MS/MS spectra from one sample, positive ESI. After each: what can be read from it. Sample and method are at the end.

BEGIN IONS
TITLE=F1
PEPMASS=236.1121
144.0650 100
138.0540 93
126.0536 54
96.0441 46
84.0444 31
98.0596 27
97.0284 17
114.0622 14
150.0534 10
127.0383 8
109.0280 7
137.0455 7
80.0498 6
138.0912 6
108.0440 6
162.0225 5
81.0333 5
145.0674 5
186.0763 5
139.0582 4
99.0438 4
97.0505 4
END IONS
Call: Tentatively Methyl 2-acetamido-2-deoxy-glucopyranoside, COC1OC(CO)C(O)C(O)C1NC(C)=O (C9H17NO6, [M+H]+). It comes off at 0.5 min.
Chance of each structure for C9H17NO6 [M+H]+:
- Methyl 2-acetamido-2-deoxy-glucopyranoside, COC1OC(CO)C(O)C(O)C1NC(C)=O (53%)
- COC1C(O)C(CO)OC(O)C1NC(C)=O (12%)
- something else (35%)
Fragment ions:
- 80.0498: C5H6N+
- 81.0333: C5H5O+
- 84.0444: C4H6NO+
- 96.0441: C5H6NO+
- 97.0284: C5H5O2+
- 98.0596: C5H8NO+
- 99.0438: C5H7O2+
- 108.0440: C6H6NO+
- 109.0280: C6H5O2+
- 126.0536: C6H8NO2+
- 127.0383: C6H7O3+
- 138.0540: C7H8NO2+ (C2H10O4 lost)
- 138.0912: C8H12NO+ (CH6O5 lost)
- 144.0650: C6H10NO3+ (C3H8O3 lost)
- 150.0534: C8H8NO2+ (CH10O4 lost)
- 186.0763: C8H12NO4+ (CH6O2 lost)

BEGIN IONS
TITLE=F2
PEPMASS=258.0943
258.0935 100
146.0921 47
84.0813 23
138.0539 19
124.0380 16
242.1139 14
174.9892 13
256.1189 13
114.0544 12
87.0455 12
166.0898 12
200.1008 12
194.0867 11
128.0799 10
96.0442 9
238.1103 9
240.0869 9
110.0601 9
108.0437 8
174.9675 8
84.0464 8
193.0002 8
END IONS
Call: The ion is C9H17NNaO6+. Another ion of the same compound would help confirm this. It comes off at 0.5 min.

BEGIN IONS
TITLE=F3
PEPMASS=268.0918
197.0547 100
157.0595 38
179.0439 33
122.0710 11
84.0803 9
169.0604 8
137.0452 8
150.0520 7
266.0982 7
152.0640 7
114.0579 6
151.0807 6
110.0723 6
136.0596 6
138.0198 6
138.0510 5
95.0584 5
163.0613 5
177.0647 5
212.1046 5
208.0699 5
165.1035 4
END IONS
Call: C11H14N3O5+; most likely C11H13N3O5 as [M+H]+. No structure assigned. It comes off at 0.7 min.
Fragment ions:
- 84.0803: C5H10N+
- 122.0710: C6H8N3+
- 136.0596: C4H10NO4+
- 157.0595: C6H9N2O3+
- 169.0604: C7H9N2O3+ (C4H5NO2 lost)
- 177.0647: C9H9N2O2+ (C2H5NO3 lost)
- 179.0439: C8H7N2O3+ (C3H7NO2 lost)
- 197.0547: C8H9N2O4+ (C3H5NO lost)
- 208.0699: C9H10N3O3+ (C2H4O2 lost)

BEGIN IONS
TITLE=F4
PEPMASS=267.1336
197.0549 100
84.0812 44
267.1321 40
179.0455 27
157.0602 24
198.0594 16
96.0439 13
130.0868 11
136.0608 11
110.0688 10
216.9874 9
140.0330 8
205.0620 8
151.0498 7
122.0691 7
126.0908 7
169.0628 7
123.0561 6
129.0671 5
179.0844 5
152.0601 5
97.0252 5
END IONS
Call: Ion formula probably C13H19N2O4+. This spectrum alone may not be enough to confirm it. It comes off at 0.8 min.
Fragment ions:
- 84.0812: C5H10N+
- 96.0439: C5H6NO+
- 126.0908: C7H12NO+
- 136.0608: C4H10NO4+
- 140.0330: C6H6NO3+
- 151.0498: C7H7N2O2+
- 157.0602: C6H9N2O3+
- 179.0455: C8H7N2O3+ (C5H12O lost)
- 197.0549: C8H9N2O4+ (C5H10 lost)
- 267.1321: C13H19N2O4+ precursor

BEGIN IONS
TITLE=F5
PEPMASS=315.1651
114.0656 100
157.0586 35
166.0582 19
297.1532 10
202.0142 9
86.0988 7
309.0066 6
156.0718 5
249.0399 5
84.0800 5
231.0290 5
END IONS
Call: Losses from the precursor: H2O to 297.1532. Small ions: 84.0800 C5H10N+. It comes off at 2.4 min.

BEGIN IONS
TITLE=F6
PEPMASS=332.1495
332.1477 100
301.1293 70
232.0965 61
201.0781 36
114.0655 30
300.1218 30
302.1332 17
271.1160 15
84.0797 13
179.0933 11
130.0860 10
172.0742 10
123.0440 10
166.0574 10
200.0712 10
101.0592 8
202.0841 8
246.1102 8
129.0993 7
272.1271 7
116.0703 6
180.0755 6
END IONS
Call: Ion formula probably C18H22NO5+. It comes off at 3.1 min.
Fragment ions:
- 84.0797: C5H10N+
- 101.0592: C5H9O2+
- 123.0440: C7H7O2+
- 130.0860: C6H12NO2+
- 172.0742: C11H10NO+
- 179.0933: C10H13NO2+•
- 201.0781: C12H11NO2+•
- 232.0965: C13H14NO3+
- 246.1102: C14H16NO3+ (C4H6O2 lost)
- 272.1271: C16H18NO3+ (C2H4O2 lost)
- 300.1218: C17H18NO4+ (CH4O lost)
- 301.1293: C17H19NO4+•
- 332.1477: C18H22NO5+ precursor

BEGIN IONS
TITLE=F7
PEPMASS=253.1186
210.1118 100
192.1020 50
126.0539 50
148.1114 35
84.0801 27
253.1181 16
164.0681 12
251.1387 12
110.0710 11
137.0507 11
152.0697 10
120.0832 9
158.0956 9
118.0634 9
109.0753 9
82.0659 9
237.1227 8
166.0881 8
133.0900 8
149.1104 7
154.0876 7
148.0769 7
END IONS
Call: Ranked ion formulas (unconfirmed): C12H17N2O4+ (59% of fragment height). Losses from the precursor: HNCO to 210.1118. Small ions: 148.1114 C10H14N+, 109.0753 C6H9N2+, 84.0801 C5H10N+. It comes off at 3.2 min.

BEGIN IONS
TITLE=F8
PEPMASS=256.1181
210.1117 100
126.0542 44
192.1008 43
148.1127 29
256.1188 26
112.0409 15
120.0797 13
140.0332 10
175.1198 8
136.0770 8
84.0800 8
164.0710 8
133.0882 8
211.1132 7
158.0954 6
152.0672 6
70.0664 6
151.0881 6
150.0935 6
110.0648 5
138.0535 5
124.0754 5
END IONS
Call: Ion formula probably C12H18NO5+. It comes off at 3.2 min.
Fragment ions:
- 84.0800: C5H10N+
- 120.0797: C8H10N+
- 124.0754: C7H10NO+
- 126.0542: C6H8NO2+
- 138.0535: C7H8NO2+
- 140.0332: C6H6NO3+
- 158.0954: C11H12N+ (CH6O5 lost)
- 192.1008: C11H14NO2+ (CH2O2 + H2O lost)
- 210.1117: C11H16NO3+ (CH2O2 lost)
- 256.1188: C12H18NO5+ precursor

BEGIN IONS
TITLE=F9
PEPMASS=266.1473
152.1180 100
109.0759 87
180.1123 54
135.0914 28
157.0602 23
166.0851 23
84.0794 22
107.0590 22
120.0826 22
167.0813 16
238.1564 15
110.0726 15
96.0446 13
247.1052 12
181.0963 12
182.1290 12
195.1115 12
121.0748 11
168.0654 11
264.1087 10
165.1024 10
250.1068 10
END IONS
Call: Small ions: 121.0748 C7H9N2+, 109.0759 C6H9N2+, 96.0446 C5H6NO+, 84.0794 C5H10N+. It comes off at 3.2 min.

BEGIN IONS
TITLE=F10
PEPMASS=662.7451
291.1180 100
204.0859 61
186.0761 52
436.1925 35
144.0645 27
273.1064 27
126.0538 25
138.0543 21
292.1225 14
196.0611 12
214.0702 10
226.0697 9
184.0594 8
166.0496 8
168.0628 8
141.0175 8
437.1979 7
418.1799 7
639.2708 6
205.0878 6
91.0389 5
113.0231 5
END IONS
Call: Small ions: 144.0645 C6H10NO3+, 113.0231 C5H5O3+, 91.0389 C3H7O3+. It comes off at 3.2 min.

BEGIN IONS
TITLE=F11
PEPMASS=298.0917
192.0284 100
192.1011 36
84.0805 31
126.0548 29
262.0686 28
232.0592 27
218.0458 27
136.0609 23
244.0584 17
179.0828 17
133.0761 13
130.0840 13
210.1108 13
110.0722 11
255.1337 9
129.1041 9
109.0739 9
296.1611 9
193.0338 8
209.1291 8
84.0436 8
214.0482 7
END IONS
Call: Ion formula probably C13H16NO7+. It comes off at 3.2 min.
Fragment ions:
- 84.0436: C4H6NO+
- 84.0805: C5H10N+
- 126.0548: C6H8NO2+
- 136.0609: C4H10NO4+
- 192.0284: C9H6NO4+
- 192.1011: C11H14NO2+
- 210.1108: C11H16NO3+ (C2O4 lost)
- 214.0482: C12H8NO3+ (CH8O4 lost)
- 232.0592: C12H10NO4+ (CH6O3 lost)
- 244.0584: C13H10NO4+ (3 H2O lost)
- 262.0686: C13H12NO5+ (2 H2O lost)

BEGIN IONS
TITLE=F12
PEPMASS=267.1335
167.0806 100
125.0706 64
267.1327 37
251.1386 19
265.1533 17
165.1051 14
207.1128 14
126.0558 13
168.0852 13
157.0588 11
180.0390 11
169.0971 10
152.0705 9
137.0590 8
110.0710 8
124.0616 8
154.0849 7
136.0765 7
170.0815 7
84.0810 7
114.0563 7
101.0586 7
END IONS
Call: Ion formula probably C13H19N2O4+. Another ion of the same compound would help confirm this. It comes off at 3.4 min.
Fragment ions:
- 84.0810: C5H10N+
- 101.0586: C5H9O2+
- 125.0706: C6H9N2O+
- 137.0590: C8H9O2+
- 152.0705: C8H10NO2+
- 154.0849: C8H12NO2+
- 167.0806: C8H11N2O2+
- 169.0971: C8H13N2O2+ (C5H6O2 lost)
- 170.0815: C8H12NO3+ (C5H7NO lost)
- 207.1128: C11H15N2O2+ (C2H4O2 lost)
- 267.1327: C13H19N2O4+ precursor

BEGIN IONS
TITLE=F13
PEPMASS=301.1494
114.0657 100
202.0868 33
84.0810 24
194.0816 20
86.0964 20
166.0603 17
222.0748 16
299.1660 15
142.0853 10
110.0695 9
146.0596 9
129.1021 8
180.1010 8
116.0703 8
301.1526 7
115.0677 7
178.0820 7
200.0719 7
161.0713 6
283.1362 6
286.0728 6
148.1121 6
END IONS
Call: Small ions: 148.1121 C10H14N+, 129.1021 C6H13N2O+, 116.0703 C5H10NO2+, 86.0964 C5H12N+, 84.0810 C5H10N+. It comes off at 3.4 min.

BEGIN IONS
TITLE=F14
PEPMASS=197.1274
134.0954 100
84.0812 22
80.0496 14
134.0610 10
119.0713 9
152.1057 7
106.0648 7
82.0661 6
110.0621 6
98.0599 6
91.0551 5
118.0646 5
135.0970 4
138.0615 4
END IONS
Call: Tentatively alpha-Amino-1H-pyrrole-1-hexanoic acid, NC(CCCCn1cccc1)C(=O)O (C10H16N2O2, [M+H]+). It comes off at 3.5 min.
Chance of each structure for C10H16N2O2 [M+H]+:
- alpha-Amino-1H-pyrrole-1-hexanoic acid, NC(CCCCn1cccc1)C(=O)O (57%)
- 2-amino-6-(1H-pyrrol-2-yl)hexanoic acid, NC(CCCCc1ccc[nH]1)C(=O)O (5%)
- something else (38%)
Fragment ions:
- 80.0496: C5H6N+
- 84.0812: C5H10N+
- 98.0599: C5H8NO+ (C5H9NO lost)
- 106.0648: C7H8N+ (C3H9NO2 lost)
- 118.0646: C8H8N+ (C2H9NO2 lost)
- 134.0954: C9H12N+ (CH5NO2 lost)
- 152.1057: C9H14NO+ (CH3NO lost)

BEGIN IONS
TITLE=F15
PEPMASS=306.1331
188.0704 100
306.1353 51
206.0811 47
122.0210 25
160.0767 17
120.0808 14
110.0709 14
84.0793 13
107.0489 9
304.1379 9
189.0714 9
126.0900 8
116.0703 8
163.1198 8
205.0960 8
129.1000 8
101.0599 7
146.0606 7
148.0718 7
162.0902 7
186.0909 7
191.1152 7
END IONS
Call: Small ions: 120.0808 C8H10N+, 116.0703 C5H10NO2+, 101.0599 C5H9O2+. It comes off at 3.5 min.

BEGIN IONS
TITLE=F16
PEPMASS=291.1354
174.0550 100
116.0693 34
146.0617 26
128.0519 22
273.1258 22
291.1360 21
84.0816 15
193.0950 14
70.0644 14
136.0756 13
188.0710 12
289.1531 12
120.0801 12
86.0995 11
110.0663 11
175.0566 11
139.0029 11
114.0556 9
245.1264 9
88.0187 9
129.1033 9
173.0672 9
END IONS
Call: Small ions: 136.0756 C8H10NO+, 120.0801 C8H10N+, 116.0693 C5H10NO2+, 70.0644 C4H8N+. It comes off at 3.6 min.

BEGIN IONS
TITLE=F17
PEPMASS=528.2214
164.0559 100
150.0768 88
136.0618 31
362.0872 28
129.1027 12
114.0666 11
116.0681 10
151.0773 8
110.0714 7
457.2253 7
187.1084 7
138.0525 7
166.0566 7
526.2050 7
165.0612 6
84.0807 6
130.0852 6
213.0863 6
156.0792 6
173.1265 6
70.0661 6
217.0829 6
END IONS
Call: Small ions: 129.1027 C6H13N2O+, 84.0807 C5H10N+. It comes off at 3.6 min.

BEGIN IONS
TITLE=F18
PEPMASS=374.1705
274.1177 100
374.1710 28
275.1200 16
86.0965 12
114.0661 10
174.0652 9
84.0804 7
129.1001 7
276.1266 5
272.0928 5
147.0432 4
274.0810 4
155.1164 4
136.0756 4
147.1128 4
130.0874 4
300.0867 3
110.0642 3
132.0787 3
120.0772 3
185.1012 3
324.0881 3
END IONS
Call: Small ions: 86.0965 C5H12N+, 84.0804 C5H10N+. It comes off at 3.6 min.

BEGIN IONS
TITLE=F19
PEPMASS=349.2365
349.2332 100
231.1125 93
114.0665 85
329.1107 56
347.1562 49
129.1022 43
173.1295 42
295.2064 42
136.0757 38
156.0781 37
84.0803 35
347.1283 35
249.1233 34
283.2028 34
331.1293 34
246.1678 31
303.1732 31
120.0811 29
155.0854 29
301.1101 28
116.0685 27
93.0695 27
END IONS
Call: Small ions: 136.0757 C8H10NO+, 129.1022 C6H13N2O+, 120.0811 C8H10N+, 93.0695 C7H9+, 84.0803 C5H10N+. It comes off at 3.7 min.

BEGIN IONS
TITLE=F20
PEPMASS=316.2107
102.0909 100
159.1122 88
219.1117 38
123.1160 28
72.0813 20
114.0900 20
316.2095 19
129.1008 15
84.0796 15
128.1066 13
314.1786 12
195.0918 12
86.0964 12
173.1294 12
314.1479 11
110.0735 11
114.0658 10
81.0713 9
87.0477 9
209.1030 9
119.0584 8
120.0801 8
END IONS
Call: C16H30NO5+; most likely C16H29NO5 as [M+H]+. No structure assigned. A better scan would help confirm this. It comes off at 3.7 min.
Chance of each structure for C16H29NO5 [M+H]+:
- COC(=O)CCC(=O)OCCN1C(C)(C)CC(O)CC1(C)C (8%)
- CC1(C)CC(OC(=O)CCCC(=O)O)CC(C)(C)N1CCO (in silico) (3%)
- COC(=O)CCC(=O)OC1CC(C)(C)N(CCO)C(C)(C)C1 (in silico) (3%)
- something else (86%)
Fragment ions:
- 72.0813: C4H10N+
- 84.0796: C5H10N+
- 86.0964: C5H12N+
- 102.0909: C5H12NO+
- 114.0900: C6H12NO+
- 120.0801: C8H10N+
- 123.1160: C9H15+
- 128.1066: C7H14NO+
- 316.2095: C16H30NO5+ precursor

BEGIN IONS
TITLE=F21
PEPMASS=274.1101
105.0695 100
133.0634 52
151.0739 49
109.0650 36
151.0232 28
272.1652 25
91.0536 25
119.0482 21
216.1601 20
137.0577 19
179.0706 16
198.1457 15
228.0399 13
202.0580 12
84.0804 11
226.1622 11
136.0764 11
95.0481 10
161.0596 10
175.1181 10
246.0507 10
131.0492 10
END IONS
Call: Ranked ion formulas (unconfirmed): C12H20NO4S+ (57% of fragment height). Small ions: 109.0650 C7H9O+, 105.0695 C8H9+, 91.0536 C7H7+, 84.0804 C5H10N+. It comes off at 3.7 min.

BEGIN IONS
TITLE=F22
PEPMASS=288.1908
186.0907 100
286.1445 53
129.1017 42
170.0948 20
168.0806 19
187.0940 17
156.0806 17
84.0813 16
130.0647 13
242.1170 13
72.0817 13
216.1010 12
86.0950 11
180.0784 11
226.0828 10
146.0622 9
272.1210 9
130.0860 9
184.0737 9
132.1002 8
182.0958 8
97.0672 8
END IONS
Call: The ion is C13H26N3O4+. A better scan would help confirm this. Some main peaks are unassigned, so the spectrum may be mixed. It comes off at 3.7 min.

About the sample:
Species: Rattus norvegicus
Acquired on: impact
Material: cecal content
Method: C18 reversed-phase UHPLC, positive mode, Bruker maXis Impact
